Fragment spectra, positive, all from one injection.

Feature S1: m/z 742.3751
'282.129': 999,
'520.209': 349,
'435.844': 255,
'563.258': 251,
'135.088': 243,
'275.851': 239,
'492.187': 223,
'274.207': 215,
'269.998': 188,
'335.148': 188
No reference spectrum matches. Formula: undetermined. Elutes at 3.7 min.

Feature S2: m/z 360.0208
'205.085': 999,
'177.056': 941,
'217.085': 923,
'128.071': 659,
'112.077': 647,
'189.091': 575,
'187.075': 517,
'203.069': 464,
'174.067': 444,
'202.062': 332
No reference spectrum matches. Formula: undetermined. Elutes at 4.3 min.

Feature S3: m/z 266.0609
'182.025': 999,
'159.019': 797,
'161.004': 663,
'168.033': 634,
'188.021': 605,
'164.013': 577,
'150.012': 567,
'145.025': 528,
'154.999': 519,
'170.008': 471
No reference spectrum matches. Formula: undetermined. Elutes at 4.8 min.

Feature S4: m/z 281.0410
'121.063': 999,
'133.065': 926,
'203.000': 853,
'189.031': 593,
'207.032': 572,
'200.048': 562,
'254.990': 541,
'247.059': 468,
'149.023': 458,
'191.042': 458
Ion formula probably C14H10NaO5+. Much of the strong signal is not assigned to this ion. Elutes at 5.6 min.

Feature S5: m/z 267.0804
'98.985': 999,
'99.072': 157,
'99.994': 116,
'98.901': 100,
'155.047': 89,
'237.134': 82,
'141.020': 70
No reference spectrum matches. Ranked ion formulas (unconfirmed): C13H16O4P+ (score 0.13, explains 63%). Elutes at 5.8 min.

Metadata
MS platform: maXis
This injection: method: Bruker maXis qTOF, positive ESI, C18 reversed phase LC-MS/MS; run type: standard
Study: NIH Natural Products Library
